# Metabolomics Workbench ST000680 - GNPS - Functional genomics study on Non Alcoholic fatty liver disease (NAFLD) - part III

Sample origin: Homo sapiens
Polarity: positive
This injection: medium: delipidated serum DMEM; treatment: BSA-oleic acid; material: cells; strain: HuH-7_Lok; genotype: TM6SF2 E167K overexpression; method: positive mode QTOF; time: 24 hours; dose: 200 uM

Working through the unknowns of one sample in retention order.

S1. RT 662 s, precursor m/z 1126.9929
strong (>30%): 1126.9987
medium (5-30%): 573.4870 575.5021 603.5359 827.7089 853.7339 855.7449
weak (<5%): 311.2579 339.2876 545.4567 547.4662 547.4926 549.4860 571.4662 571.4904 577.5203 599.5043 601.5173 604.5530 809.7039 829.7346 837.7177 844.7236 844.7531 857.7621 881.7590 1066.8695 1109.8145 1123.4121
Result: Tentative composition C71H132NO8+.

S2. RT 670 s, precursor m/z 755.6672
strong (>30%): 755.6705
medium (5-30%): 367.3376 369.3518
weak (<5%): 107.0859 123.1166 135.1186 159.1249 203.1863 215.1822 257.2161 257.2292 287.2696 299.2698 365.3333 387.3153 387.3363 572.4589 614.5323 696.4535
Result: By mass alone: 123.1166 C9H15+, 107.0859 C8H11+.

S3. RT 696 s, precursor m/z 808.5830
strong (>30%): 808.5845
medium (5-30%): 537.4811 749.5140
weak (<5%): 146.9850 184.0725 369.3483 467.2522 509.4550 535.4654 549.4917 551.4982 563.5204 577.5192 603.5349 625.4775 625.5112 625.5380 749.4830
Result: Tentative composition C44H84NNaO8P+. Likely class: Glycerophospholipids. Confidence 0.79.
Peak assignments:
- m/z 146.9850 C4H4O4P+
- m/z 467.2522 C23H41NaO6P+
- m/z 808.5845 C44H84NNaO8P+ precursor

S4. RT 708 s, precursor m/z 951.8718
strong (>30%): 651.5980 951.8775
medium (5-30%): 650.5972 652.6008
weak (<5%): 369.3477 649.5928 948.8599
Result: Ion formula C61H116NaO5+; adduct and structure open. Likely class: Glycerolipids. Another ion of the same compound would help confirm this. Confidence 0.96.
Peak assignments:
- m/z 649.5928 C43H78NaO2+
- m/z 650.5972 C43H79NaO2+•
- m/z 951.8775 C61H116NaO5+ precursor
